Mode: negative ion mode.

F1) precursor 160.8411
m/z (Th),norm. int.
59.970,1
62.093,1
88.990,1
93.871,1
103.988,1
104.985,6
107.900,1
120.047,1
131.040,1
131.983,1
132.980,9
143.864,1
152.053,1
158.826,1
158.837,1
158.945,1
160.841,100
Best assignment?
Likely inorganic or metal-containing ion. tR 3.6 min. Energy setting: 35.

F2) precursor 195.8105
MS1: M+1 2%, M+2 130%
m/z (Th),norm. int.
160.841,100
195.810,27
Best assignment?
Likely inorganic or metal-containing ion. tR 4.1 min. Energy setting: 35.

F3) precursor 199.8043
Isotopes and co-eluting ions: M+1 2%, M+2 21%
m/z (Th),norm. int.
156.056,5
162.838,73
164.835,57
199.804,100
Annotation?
Likely inorganic or metal-containing ion. This scan alone may not settle the call. tR 3.6 min. Energy setting: 35.

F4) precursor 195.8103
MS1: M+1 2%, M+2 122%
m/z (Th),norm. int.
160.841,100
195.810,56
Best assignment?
Likely inorganic or metal-containing ion. tR 4.5 min. Energy setting: 35.

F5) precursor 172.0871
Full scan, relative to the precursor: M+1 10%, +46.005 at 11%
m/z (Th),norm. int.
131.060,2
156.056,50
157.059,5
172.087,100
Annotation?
Ion formula probably C10H10N3-. tR 3.8 min. Energy setting: 35.

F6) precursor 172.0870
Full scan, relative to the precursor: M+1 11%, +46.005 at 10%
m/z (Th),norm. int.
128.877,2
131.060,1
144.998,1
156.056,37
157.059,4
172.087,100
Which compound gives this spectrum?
Ion formula probably C10H10N3-. tR 4.2 min. Energy setting: 35.

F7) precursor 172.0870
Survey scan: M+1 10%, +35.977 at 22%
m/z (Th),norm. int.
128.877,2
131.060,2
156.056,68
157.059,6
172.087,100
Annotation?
Ion formula probably C10H10N3-. tR 4.6 min. Energy setting: 35.

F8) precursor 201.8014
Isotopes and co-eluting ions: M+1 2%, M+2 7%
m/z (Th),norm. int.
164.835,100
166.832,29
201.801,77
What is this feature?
Likely inorganic or metal-containing ion. tR 4.5 min. Energy setting: 35.

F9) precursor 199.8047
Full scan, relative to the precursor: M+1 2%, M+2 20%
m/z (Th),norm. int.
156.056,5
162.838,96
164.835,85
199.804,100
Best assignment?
Likely inorganic or metal-containing ion. tR 4.3 min. Energy setting: 35.

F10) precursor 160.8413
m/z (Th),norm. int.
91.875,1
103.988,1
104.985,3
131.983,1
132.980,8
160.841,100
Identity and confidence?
Likely inorganic or metal-containing ion. tR 4.1 min. Energy setting: 35.

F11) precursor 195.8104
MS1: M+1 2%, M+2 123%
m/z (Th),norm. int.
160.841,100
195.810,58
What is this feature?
Likely inorganic or metal-containing ion. tR 4.3 min. Energy setting: 35.

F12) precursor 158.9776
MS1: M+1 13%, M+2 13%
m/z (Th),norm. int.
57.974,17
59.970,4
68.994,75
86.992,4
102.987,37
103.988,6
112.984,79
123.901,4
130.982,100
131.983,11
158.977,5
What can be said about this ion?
Likely inorganic or metal-containing ion. tR 3.9 min. Energy setting: 35.

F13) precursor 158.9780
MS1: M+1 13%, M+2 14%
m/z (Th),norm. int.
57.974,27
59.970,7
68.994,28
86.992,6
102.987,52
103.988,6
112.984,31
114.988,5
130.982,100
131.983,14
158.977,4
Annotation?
Likely inorganic or metal-containing ion. tR 3.5 min. Energy setting: 35.

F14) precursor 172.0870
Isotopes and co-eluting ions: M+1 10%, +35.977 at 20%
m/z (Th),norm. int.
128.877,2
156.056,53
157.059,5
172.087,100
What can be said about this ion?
Ion formula probably C10H10N3-. tR 4.8 min. Energy setting: 35.

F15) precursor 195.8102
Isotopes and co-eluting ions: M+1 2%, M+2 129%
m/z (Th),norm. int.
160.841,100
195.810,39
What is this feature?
Likely inorganic or metal-containing ion. tR 3.6 min. Energy setting: 35.

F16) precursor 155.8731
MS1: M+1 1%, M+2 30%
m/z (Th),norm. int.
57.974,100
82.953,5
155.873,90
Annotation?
Likely inorganic or metal-containing ion. tR 4.6 min. Energy setting: 35.

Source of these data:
Acquired on: Thermo Q Exactive Orbitrap
Run type: blank
Study: Metabolomic analysis of Axon Regeneration in Xenopus laevis Retina
